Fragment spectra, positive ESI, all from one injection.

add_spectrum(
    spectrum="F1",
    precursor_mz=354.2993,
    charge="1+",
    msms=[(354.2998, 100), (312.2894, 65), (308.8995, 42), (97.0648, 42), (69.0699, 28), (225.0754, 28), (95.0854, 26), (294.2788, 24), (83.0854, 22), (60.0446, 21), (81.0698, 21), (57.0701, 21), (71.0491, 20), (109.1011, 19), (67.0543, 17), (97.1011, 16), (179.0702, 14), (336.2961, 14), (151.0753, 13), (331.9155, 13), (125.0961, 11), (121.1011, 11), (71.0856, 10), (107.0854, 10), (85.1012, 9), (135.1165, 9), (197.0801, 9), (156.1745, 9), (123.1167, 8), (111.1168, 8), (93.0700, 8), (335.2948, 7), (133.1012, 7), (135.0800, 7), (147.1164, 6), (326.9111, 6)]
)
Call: C21H40NO3+; most likely C21H39NO3 as [M+H]+. No structure assigned. Retention time: 7.8 min.
Peaks: m/z 354.2998 C21H40NO3+ precursor; m/z 312.2894 C19H38NO2+; m/z 294.2788 C19H36NO+; m/z 156.1745 C10H22N+; m/z 151.0753 C9H11O2+; m/z 147.1164 C11H15+; m/z 135.1165 C10H15+; m/z 135.0800 C9H11O+; m/z 133.1012 C10H13+; m/z 123.1167 C9H15+; m/z 121.1011 C9H13+; m/z 111.1168 C8H15+; m/z 109.1011 C8H13+; m/z 107.0854 C8H11+; m/z 97.1011 C7H13+; m/z 97.0648 C6H9O+; m/z 95.0854 C7H11+; m/z 93.0700 C7H9+; m/z 85.1012 C6H13+; m/z 83.0854 C6H11+; m/z 81.0698 C6H9+; m/z 71.0856 C5H11+; m/z 71.0491 C4H7O+; m/z 69.0699 C5H9+; m/z 67.0543 C5H7+; m/z 60.0446 C2H6NO+; m/z 57.0701 C4H9+

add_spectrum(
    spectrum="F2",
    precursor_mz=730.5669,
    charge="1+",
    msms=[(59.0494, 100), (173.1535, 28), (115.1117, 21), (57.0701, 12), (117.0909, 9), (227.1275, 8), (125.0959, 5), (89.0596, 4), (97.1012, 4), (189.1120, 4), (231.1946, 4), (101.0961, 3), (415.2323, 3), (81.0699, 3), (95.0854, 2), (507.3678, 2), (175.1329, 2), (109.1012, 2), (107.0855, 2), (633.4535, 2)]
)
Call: C37H80NO12+; most likely C37H76O12 as [M+NH4]+. No structure assigned. Class: Organooxygen compounds. Retention time: 7.8 min.
Peaks: m/z 227.1275 C12H19O4+; m/z 173.1535 C10H21O2+; m/z 117.0909 C6H13O2+; m/z 115.1117 C7H15O+; m/z 97.1012 C7H13+; m/z 89.0596 C4H9O2+; m/z 59.0494 C3H7O+; m/z 57.0701 C4H9+
Candidates for C37H76O12 [M+NH4]+, with the chance of each: 0.20 CCCCOCC(C)OCC(C)OCC(C)OCC(C)OCC(C)OCC(C)OCC(C)OCC(C)OCC(C)OCC(C)OCC(C)O; 0.11 CCCCOC(C)COC(C)COC(C)COC(C)COC(C)COC(C)COC(C)COC(C)COC(C)COC(C)COC(C)CO; 0.69 something else

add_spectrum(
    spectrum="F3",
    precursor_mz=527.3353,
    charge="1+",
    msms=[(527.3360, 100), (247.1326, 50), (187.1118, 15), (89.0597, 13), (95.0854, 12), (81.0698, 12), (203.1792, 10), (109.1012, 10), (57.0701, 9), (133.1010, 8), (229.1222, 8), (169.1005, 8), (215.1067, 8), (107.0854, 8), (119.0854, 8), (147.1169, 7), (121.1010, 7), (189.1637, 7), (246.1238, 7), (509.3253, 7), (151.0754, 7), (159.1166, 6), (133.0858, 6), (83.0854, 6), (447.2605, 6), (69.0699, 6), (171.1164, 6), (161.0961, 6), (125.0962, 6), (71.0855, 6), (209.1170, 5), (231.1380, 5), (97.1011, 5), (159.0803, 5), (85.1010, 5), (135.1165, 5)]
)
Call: Best ion formula, uncertain: C32H47O6+. Retention time: 7.8 min.
Peaks: m/z 527.3360 C32H47O6+ precursor; m/z 509.3253 C32H45O5+; m/z 247.1326 C15H19O3+; m/z 231.1380 C15H19O2+; m/z 229.1222 C15H17O2+; m/z 215.1067 C14H15O2+; m/z 209.1170 C12H17O3+; m/z 203.1792 C15H23+; m/z 189.1637 C14H21+; m/z 187.1118 C13H15O+; m/z 171.1164 C13H15+; m/z 169.1005 C13H13+; m/z 161.0961 C11H13O+; m/z 159.1166 C12H15+; m/z 159.0803 C11H11O+; m/z 151.0754 C9H11O2+; m/z 147.1169 C11H15+; m/z 135.1165 C10H15+; m/z 133.1010 C10H13+; m/z 121.1010 C9H13+; m/z 119.0854 C9H11+; m/z 109.1012 C8H13+; m/z 107.0854 C8H11+; m/z 97.1011 C7H13+; m/z 95.0854 C7H11+; m/z 85.1010 C6H13+; m/z 83.0854 C6H11+; m/z 81.0698 C6H9+; m/z 71.0855 C5H11+; m/z 69.0699 C5H9+; m/z 57.0701 C4H9+

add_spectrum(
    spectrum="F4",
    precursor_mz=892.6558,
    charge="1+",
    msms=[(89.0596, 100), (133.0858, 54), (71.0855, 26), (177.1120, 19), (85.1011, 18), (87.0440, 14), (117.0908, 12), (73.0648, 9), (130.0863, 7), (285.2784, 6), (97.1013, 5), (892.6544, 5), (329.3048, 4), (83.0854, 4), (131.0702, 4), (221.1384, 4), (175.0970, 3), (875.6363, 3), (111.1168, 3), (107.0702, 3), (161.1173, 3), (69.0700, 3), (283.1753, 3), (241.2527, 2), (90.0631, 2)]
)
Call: Tentatively CCCCCCCCCCCCCCOCCOCCOCCOCCOCCOCCOCCOCCOCCOCCOCCOCCOCCOCCOCCO or a related isomer (C44H90O16, [M+NH4]+). Retention time: 7.8 min.
Peaks: m/z 892.6544 C44H94NO16+ precursor; m/z 329.3048 C20H41O3+; m/z 285.2784 C18H37O2+; m/z 177.1120 C8H17O4+; m/z 133.0858 C6H13O3+; m/z 117.0908 C6H13O2+; m/z 97.1013 C7H13+; m/z 89.0596 C4H9O2+; m/z 87.0440 C4H7O2+; m/z 85.1011 C6H13+; m/z 73.0648 C4H9O+; m/z 71.0855 C5H11+
Candidates for C44H90O16 [M+NH4]+, with the chance of each: 0.33 CCCCCCCCCCCCCCOCCOCCOCCOCCOCCOCCOCCOCCOCCOCCOCCOCCOCCOCCOCCO; 0.67 something else

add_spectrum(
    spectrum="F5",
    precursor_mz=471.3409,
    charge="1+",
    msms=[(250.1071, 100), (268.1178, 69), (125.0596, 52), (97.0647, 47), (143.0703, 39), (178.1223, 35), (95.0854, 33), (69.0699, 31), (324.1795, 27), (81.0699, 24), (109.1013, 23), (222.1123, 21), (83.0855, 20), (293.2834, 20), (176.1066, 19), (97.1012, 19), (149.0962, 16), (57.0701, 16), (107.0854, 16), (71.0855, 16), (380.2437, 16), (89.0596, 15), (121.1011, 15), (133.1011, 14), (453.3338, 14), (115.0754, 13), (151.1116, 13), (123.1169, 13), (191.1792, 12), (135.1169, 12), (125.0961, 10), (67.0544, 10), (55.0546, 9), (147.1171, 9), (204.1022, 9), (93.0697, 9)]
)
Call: Low-mass fragments fit 151.1116 C10H15O+, 149.0962 C10H13O+, 147.1171 C11H15+, 143.0703 C7H11O3+, 135.1169 C10H15+, 133.1011 C10H13+, 125.0596 C7H9O2+, 123.1169 C9H15+, 121.1011 C9H13+, 115.0754 C6H11O2+, 109.1013 C8H13+, 107.0854 C8H11+, 97.1012 C7H13+, 97.0647 C6H9O+, 95.0854 C7H11+, 93.0697 C7H9+, 89.0596 C4H9O2+, 83.0855 C6H11+, 81.0699 C6H9+, 71.0855 C5H11+, 69.0699 C5H9+, 67.0544 C5H7+, 57.0701 C4H9+, 55.0546 C4H7+. Ranked ion formulas (unconfirmed): C25H47N2O6+ 0.48. Retention time: 7.9 min.

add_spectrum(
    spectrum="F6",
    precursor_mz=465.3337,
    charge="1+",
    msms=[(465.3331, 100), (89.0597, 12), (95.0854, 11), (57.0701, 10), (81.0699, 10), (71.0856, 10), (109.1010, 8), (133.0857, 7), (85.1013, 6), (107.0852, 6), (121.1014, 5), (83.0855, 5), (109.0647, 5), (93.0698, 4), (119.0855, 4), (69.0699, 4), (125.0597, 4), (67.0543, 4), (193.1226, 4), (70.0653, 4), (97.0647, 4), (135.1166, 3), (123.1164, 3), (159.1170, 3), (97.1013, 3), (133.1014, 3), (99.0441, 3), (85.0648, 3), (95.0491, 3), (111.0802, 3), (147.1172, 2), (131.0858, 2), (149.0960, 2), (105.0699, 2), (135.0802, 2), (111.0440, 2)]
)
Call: Low-mass fragments fit 159.1170 C12H15+, 149.0960 C10H13O+, 147.1172 C11H15+, 135.1166 C10H15+, 135.0802 C9H11O+, 133.1014 C10H13+, 133.0857 C6H13O3+, 131.0858 C10H11+, 125.0597 C7H9O2+, 123.1164 C9H15+, 121.1014 C9H13+, 119.0855 C9H11+, 111.0802 C7H11O+, 111.0440 C6H7O2+, 109.1010 C8H13+, 109.0647 C7H9O+, 107.0852 C8H11+, 105.0699 C8H9+, 99.0441 C5H7O2+, 97.1013 C7H13+, 97.0647 C6H9O+, 95.0854 C7H11+, 95.0491 C6H7O+, 93.0698 C7H9+, 89.0597 C4H9O2+, 85.1013 C6H13+, 85.0648 C5H9O+, 83.0855 C6H11+, 81.0699 C6H9+, 71.0856 C5H11+, 70.0653 C4H8N+, 69.0699 C5H9+, 67.0543 C5H7+, 57.0701 C4H9+. Retention time: 7.9 min.

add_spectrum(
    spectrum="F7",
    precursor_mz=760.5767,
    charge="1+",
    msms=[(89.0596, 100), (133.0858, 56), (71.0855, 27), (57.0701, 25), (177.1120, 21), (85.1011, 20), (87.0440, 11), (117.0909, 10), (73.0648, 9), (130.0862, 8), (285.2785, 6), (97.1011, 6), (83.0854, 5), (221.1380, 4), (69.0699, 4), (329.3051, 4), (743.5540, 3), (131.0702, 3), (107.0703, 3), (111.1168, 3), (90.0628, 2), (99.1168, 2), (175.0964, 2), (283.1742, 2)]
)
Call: Tentatively CCCCCCCCCCCCCCOCCOCCOCCOCCOCCOCCOCCOCCOCCOCCOCCOCCO or a related isomer (C38H78O13, [M+NH4]+). Class: Organooxygen compounds. Retention time: 7.9 min.
Peaks: m/z 285.2785 C18H37O2+; m/z 221.1380 C10H21O5+; m/z 177.1120 C8H17O4+; m/z 133.0858 C6H13O3+; m/z 117.0909 C6H13O2+; m/z 97.1011 C7H13+; m/z 89.0596 C4H9O2+; m/z 87.0440 C4H7O2+; m/z 85.1011 C6H13+; m/z 83.0854 C6H11+; m/z 73.0648 C4H9O+; m/z 71.0855 C5H11+; m/z 57.0701 C4H9+
Candidates for C38H78O13 [M+NH4]+, with the chance of each: 0.52 CCCCCCCCCCCCCCOCCOCCOCCOCCOCCOCCOCCOCCOCCOCCOCCOCCO; 0.48 something else

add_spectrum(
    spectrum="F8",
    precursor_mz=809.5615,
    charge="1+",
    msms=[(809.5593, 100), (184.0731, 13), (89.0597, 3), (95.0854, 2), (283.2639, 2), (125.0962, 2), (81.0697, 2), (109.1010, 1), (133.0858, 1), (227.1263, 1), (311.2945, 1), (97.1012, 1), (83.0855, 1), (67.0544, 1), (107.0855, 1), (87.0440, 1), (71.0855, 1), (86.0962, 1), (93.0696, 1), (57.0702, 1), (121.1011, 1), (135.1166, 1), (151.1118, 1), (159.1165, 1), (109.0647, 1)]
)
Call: Low-mass fragments fit 159.1165 C12H15+, 151.1118 C10H15O+, 135.1166 C10H15+, 133.0858 C6H13O3+, 121.1011 C9H13+, 109.1010 C8H13+, 109.0647 C7H9O+, 107.0855 C8H11+, 97.1012 C7H13+, 95.0854 C7H11+, 93.0696 C7H9+, 89.0597 C4H9O2+, 87.0440 C4H7O2+, 86.0962 C5H12N+, 83.0855 C6H11+, 81.0697 C6H9+, 71.0855 C5H11+, 67.0544 C5H7+, 57.0702 C4H9+. Retention time: 7.9 min.

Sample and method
Source given for the study: built environment
Instrument: Q Exactive
Sample: extract: 50% ethanol; material: wood surface swab; setting: teaching building; method: C18 positive ESI Q Exactive Plus; surface location: Table
Dataset: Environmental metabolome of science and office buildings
